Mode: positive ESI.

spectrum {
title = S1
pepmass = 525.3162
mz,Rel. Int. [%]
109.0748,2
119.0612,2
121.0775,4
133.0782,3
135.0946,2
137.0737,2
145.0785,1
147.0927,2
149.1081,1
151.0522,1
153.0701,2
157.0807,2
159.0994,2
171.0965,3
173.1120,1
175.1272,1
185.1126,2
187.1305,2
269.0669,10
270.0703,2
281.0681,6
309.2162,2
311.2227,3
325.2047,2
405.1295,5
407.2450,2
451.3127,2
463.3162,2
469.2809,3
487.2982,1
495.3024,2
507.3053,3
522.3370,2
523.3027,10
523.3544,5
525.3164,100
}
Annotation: Mass differences fit H2O to 507.3053, C2H2O3 to 451.3127. No formula scored well. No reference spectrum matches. Retention 256 s.

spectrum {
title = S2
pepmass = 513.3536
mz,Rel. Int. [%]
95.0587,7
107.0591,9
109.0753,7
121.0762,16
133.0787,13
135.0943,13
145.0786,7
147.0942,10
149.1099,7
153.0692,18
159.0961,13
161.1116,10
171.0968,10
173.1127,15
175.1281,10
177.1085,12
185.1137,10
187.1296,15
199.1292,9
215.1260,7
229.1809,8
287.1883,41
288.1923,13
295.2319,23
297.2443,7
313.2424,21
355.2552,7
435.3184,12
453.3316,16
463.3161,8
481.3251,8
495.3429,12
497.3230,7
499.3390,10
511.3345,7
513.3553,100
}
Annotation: Mass differences fit H2O to 495.3429, CH4O to 481.3251, C2H4O2 to 453.3316. Fragments with one fitting formula: 121.0762 C7H9N2+, 109.0753 C6H9N2+. No formula scored well. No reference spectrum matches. Retention 265 s.

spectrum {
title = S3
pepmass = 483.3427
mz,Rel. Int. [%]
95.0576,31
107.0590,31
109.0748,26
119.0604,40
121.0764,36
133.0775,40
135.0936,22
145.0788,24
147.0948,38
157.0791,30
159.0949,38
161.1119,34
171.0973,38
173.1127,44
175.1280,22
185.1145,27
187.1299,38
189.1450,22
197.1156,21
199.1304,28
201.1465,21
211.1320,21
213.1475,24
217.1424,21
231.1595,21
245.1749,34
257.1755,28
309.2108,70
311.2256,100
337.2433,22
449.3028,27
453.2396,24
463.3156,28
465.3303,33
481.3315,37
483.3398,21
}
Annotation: Mass differences fit H2O to 465.3303. Fragments with one fitting formula: 121.0764 C7H9N2+, 119.0604 C7H7N2+. No formula scored well. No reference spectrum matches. Retention 265 s.

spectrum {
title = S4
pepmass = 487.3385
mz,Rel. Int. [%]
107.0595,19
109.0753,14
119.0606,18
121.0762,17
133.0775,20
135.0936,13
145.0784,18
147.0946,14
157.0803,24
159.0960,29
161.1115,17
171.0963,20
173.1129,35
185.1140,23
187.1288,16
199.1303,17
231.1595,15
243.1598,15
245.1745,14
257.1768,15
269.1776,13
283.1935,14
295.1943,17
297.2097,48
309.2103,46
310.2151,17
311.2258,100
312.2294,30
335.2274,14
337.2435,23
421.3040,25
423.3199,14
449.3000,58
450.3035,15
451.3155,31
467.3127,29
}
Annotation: Mass differences fit 2 H2O to 451.3155, CH2O2 + H2O to 423.3199. Fragments with one fitting formula: 121.0762 C7H9N2+, 119.0606 C7H7N2+, 109.0753 C6H9N2+, 107.0595 C6H7N2+. No formula scored well. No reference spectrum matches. Retention 263 s.

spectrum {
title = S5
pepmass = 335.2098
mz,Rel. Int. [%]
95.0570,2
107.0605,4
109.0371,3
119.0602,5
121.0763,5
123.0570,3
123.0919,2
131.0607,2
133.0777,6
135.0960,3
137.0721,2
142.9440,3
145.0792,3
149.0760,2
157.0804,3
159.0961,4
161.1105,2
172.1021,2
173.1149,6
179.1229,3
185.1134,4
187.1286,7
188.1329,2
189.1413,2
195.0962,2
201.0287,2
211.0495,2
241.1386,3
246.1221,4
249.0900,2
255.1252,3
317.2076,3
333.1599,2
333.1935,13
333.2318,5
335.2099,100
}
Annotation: Fragments with one fitting formula: 131.0607 C8H7N2+, 123.0919 C7H11N2+, 121.0763 C7H9N2+, 119.0602 C7H7N2+, 107.0605 C6H7N2+. No formula scored well. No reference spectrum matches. Retention 263 s.

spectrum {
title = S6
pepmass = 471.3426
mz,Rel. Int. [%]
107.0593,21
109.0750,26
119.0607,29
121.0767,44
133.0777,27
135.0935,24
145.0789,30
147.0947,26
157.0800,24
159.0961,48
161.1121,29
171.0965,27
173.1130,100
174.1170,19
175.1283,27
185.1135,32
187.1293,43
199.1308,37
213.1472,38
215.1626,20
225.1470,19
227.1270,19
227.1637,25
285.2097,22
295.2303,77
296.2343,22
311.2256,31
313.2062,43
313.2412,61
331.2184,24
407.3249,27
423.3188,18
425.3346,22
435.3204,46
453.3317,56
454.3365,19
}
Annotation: Mass differences fit H2O to 453.3317, 2 H2O to 435.3204, CH2O2 to 425.3346, CH2O2 + H2O to 407.3249. Fragments with one fitting formula: 119.0607 C7H7N2+. No formula scored well. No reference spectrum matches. Retention 272 s.

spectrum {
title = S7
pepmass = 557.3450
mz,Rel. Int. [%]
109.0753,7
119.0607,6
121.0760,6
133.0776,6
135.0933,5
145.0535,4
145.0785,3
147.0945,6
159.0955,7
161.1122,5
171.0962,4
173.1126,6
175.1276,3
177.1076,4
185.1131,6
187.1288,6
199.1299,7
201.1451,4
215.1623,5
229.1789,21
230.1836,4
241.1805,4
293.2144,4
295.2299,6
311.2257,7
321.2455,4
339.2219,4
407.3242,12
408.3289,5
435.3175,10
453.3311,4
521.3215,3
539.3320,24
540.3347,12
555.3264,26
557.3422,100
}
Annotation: Mass differences fit H2O to 539.3320, 2 H2O to 521.3215. Fragments with one fitting formula: 121.0760 C7H9N2+, 119.0607 C7H7N2+, 109.0753 C6H9N2+. No formula scored well. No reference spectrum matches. Retention 273 s.

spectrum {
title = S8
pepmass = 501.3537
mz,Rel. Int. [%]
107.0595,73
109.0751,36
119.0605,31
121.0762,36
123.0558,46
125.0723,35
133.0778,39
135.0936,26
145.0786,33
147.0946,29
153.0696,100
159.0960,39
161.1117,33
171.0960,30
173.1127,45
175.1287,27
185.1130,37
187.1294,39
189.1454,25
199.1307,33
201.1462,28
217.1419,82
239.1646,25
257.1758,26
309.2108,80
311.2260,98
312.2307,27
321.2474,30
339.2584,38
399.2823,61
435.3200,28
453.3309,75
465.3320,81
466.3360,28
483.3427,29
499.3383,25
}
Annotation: Mass differences fit H2O to 483.3427, 2 H2O to 465.3320. Fragments with one fitting formula: 121.0762 C7H9N2+, 119.0605 C7H7N2+, 107.0595 C6H7N2+. No formula scored well. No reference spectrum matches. Retention 274 s.

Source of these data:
Sample origin: Rhodofomes cajanderi
MS platform: impact HD
Setting: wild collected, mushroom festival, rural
Material: mushroom fruiting body tissue
Extract: methanol
Data set: Mount Pisgah Mushrooms 2019 Samples
Keywords: Mushrooms, Mount Pisgah
